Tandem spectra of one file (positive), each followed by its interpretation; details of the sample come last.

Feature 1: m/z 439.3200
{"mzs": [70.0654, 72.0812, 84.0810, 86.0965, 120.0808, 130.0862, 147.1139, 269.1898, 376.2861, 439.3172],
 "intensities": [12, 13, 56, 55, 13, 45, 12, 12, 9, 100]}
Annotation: Fragments with one fitting formula: 120.0808 C8H10N+, 86.0965 C5H12N+, 84.0810 C5H10N+, 72.0812 C4H10N+, 70.0654 C4H8N+. Commonly read as 120.0808 (phenylalanine immonium), 86.0965 (leucine or isoleucine immonium), 84.0810 (lysine or pipecolate immonium), though other structures fit. tR 236 s.

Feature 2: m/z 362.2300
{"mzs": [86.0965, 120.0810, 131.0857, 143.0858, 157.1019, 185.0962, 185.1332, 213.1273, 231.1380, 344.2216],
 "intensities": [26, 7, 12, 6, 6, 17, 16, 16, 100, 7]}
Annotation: Ion formula probably C21H32NO4+. Estimated probability 0.76. tR 236 s.
Peak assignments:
  344.2216 C21H30NO3+ (H2O lost)
  231.1380 C15H19O2+ (C6H13NO2 lost)
  213.1273 C15H17O+ (C6H15NO3 lost)
  185.1332 C14H17+ (C7H15NO4 lost)
  185.0962 C13H13O+ (C8H19NO3 lost)
  157.1019 C12H13+
  143.0858 C11H11+
  131.0857 C10H11+
  120.0810 C8H10N+
  86.0965 C5H12N+

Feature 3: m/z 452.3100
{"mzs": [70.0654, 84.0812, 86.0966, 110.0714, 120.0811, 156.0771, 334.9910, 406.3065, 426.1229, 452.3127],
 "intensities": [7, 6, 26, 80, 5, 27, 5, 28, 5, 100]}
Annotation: Ion formula probably C24H42N3O5+. Estimated probability 0.62. tR 238 s.
Chance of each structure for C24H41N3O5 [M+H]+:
  O=C(O)CCCCCCCCCCCCCCCCC(=O)NC(Cc1cnc[nH]1)C(=O)O (in silico): 21%
  other: 79%
Peak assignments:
  452.3127 C24H42N3O5+ (precursor)
  406.3065 C23H40N3O3+ (CH2O2 lost)
  156.0771 C6H10N3O2+
  120.0811 C8H10N+
  110.0714 C5H8N3+
  86.0966 C5H12N+
  84.0812 C5H10N+
  70.0654 C4H8N+

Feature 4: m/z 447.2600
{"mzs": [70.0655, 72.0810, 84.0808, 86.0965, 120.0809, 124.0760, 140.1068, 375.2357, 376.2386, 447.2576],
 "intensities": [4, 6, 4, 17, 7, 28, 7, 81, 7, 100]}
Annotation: Fragments with one fitting formula: 124.0760 C7H10NO+, 120.0809 C8H10N+, 86.0965 C5H12N+, 72.0810 C4H10N+. Commonly read as 86.0965 (leucine or isoleucine immonium), though other structures fit. tR 238 s.

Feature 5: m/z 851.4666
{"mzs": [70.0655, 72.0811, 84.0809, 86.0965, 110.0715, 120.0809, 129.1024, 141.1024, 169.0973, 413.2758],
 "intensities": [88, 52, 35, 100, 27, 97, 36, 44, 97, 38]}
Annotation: Ion C43H63N8O10+, likely [M+H]+ of C43H62N8O10; structure open. Estimated probability 0.84. tR 237 s.
Chance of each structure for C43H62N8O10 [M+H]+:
  CC(C)CC(NC(=O)C(CC(C)C)NC(=O)C(C)NC(=O)C1CCCN1C(=O)C(Cc1ccccc1)NC(=O)CNC(=O)C(CO)NC(=O)C(N)Cc1ccccc1)C(=O)O (in silico): 10%
  other: 90%
Peak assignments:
  169.0973 C8H13N2O2+
  141.1024 C7H13N2O+
  129.1024 C6H13N2O+
  120.0809 C8H10N+
  110.0715 C5H8N3+
  86.0965 C5H12N+
  84.0809 C5H10N+
  72.0811 C4H10N+
  70.0655 C4H8N+

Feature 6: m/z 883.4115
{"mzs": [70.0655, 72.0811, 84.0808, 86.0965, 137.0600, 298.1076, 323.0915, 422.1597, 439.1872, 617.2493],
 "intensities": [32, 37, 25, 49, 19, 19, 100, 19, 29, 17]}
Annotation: Fragments with one fitting formula: 86.0965 C5H12N+, 84.0808 C5H10N+, 72.0811 C4H10N+, 70.0655 C4H8N+. Commonly read as 86.0965 (leucine or isoleucine immonium), 84.0808 (lysine or pipecolate immonium), 70.0655 (proline immonium), though other structures fit. tR 234 s.

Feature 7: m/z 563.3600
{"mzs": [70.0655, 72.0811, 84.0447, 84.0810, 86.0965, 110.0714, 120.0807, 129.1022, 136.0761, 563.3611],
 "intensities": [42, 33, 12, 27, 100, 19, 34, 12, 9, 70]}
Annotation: Ion formula probably C28H53N2O7S+. What was isolated is the M+2 isotope of that ion. Estimated probability 0.72. tR 238 s.

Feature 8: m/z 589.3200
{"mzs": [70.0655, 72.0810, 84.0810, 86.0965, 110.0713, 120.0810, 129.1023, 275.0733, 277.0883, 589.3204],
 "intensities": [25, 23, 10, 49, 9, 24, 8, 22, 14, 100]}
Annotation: Ranked ion formulas (unconfirmed): C25H45N6O10+, score 0.13. Fragments with one fitting formula: 129.1023 C6H13N2O+, 120.0810 C8H10N+, 110.0713 C5H8N3+, 86.0965 C5H12N+, 84.0810 C5H10N+, 72.0810 C4H10N+, 70.0655 C4H8N+. Commonly read as 120.0810 (phenylalanine immonium), 110.0713 (histidine immonium), 86.0965 (leucine or isoleucine immonium), though other structures fit. tR 235 s.

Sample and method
Sample origin: Mus musculus
MS platform: Q Exactive
Preparation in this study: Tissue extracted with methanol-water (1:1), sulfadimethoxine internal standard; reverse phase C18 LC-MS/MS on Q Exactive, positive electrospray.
Sample: method: reverse phase C18, positive ESI, Q Exactive; material: caecum; extract: methanol-water (1:1)
Title: ABX 3D Mouse Plates 1-16
